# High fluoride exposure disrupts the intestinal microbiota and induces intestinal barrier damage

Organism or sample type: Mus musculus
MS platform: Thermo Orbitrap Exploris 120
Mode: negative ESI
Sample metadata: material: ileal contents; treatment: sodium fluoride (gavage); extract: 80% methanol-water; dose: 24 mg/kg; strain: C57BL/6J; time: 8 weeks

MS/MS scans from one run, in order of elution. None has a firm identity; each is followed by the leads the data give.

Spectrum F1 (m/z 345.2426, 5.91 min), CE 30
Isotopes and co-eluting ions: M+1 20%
{59.0138, 0.26} (C2H3O2-) | {59.0726, 0.10} | {99.0812, 0.12} (C6H11O-) | {113.0972, 0.32} (C7H13O-) | {119.0868, 0.11} (C9H11-) | {133.1017, 0.17} (C10H13-) | {139.1113, 0.17} | {147.1175, 0.37} (C11H15-) | {159.1166, 0.10} | {201.1646, 0.77} (C15H21-) | {229.1958, 0.26} (C17H25-) | {245.1546, 0.29} (C16H21O2-) | {283.2427, 1.00} (C21H31-) | {301.2539, 0.28} (C21H33O-) | {327.2318, 0.49} (C22H31O2-) | {345.2458, 0.48} (C22H33O3- precursor)
Best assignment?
Likely formula C22H34O3 ([M-H]-, ion C22H33O3-). Class: Fatty Acyls. Estimated probability 0.98.

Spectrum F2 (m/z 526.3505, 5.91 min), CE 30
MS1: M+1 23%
{152.9955, 0.05} (C3H6O5P-) | {466.3287, 1.00} (C23H49NO6P-) | {467.3325, 0.05}
Best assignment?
Best ion formula, uncertain: C25H53NO8P-. Estimated probability 0.81.

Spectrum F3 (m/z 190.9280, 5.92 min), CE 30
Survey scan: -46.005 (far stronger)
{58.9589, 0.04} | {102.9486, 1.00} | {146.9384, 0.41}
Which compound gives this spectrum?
Reads as inorganic or metal-containing ion. Estimated probability 0.80.

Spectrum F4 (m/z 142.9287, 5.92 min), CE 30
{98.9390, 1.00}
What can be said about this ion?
Reads as inorganic or metal-containing ion. Estimated probability 0.80.

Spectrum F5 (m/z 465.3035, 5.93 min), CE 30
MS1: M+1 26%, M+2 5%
{75.0087, 0.04} (C2H3O3-) | {96.9600, 0.45} (HO4S-) | {196.0372, 0.09} | {269.2481, 1.00} (C17H33O2-) | {465.3034, 0.35} (C27H45O4S- precursor)
Identity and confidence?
[M-H]- of C27H46O4S; a weak lead is cholesterol sulfate, CC(C)CCCC(C)C1CCC2C3CC=C4CC(OS(=O)(=O)O)CCC4(C)C3CCC12C or something close to it. Estimated probability 0.65.

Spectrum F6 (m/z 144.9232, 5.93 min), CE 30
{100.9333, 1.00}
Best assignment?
Reads as inorganic or metal-containing ion. This scan alone may not settle the call. Estimated probability 0.78.

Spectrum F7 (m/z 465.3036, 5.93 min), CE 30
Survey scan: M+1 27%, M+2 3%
{96.9599, 0.49} (HO4S-) | {196.0376, 0.11} | {269.2479, 1.00} (C17H33O2-) | {465.3029, 0.44} (C27H45O4S- precursor)
Best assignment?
[M-H]- of C27H46O4S; a weak lead is cholesterol sulfate, CC(C)CCCC(C)C1CCC2C3CC=C4CC(OS(=O)(=O)O)CCC4(C)C3CCC12C or something close to it. Estimated probability 0.65.

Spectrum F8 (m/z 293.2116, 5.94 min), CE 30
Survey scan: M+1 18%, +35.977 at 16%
{58.9454, 0.01} | {59.0141, 0.02} (C2H3O2-) | {96.9599, 0.01} | {100.9335, 0.02} | {113.0968, 0.07} (C7H13O-) | {132.9005, 0.02} | {134.8949, 0.03} | {179.1070, 0.01} (C11H15O2-) | {220.1468, 0.03} (C14H20O2-•) | {221.1541, 0.10} (C14H21O2-) | {225.1121, 0.02} | {236.1051, 0.13} | {293.2126, 1.00} (C18H29O3- precursor)
Identity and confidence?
Likely formula C18H30O3 ([M-H]-, ion C18H29O3-). This scan alone may not settle the call. Estimated probability 0.80.

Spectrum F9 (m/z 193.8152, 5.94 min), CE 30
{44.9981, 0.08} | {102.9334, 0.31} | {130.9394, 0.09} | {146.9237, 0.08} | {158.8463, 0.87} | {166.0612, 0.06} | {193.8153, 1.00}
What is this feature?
Reads as inorganic or metal-containing ion. Estimated probability 0.80.

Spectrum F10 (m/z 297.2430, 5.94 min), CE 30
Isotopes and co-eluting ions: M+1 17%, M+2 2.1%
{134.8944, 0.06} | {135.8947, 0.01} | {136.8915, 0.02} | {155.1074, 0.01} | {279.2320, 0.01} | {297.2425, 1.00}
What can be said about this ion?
Ion formula C18H33O3-; adduct and structure open.

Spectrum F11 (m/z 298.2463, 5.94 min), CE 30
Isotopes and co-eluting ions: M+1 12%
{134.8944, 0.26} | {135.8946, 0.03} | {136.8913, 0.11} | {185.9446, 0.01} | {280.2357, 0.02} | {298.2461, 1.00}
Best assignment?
Ion formula C18H33O3-; adduct and structure open. The selected precursor is its M+1 isotope peak.

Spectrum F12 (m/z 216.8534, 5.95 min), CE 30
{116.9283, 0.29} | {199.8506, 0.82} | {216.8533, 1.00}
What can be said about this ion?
Reads as inorganic or metal-containing ion. Estimated probability 0.80.

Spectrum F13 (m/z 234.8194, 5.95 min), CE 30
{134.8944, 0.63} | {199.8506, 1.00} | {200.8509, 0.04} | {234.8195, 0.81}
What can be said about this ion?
Reads as inorganic or metal-containing ion. Estimated probability 0.80.

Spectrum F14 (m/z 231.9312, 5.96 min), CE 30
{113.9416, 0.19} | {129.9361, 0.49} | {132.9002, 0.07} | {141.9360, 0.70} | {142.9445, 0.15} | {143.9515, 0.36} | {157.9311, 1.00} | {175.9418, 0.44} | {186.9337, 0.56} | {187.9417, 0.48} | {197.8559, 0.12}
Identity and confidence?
Reads as inorganic or metal-containing ion. Estimated probability 0.80.

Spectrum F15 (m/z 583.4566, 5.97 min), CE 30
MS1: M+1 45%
{287.2221, 1.00} (C16H31O4-) | {295.2269, 0.23} (C18H31O3-) | {313.2374, 0.12} (C18H33O4-) | {583.4569, 0.34} (C34H63O7- precursor)
Best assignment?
Best ion formula, uncertain: C34H63O7-. Estimated probability 0.74.

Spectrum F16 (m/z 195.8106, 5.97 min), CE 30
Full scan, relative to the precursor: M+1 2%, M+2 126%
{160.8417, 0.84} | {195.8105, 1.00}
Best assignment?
Reads as inorganic or metal-containing ion. This scan alone may not settle the call. Estimated probability 0.65.

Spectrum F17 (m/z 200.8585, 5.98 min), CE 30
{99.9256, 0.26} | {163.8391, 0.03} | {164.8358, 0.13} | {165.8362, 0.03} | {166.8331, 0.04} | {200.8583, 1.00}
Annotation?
Reads as inorganic or metal-containing ion. Estimated probability 0.80.

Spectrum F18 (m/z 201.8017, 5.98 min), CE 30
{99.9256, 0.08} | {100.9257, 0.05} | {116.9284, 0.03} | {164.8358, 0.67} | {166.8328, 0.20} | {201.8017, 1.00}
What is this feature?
Reads as inorganic or metal-containing ion. Estimated probability 0.80.

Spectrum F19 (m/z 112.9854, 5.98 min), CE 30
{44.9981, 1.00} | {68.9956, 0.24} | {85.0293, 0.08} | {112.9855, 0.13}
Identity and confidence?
Ion formula C2F3O2-; adduct and structure open. Much of the strong signal is not assigned to this ion.
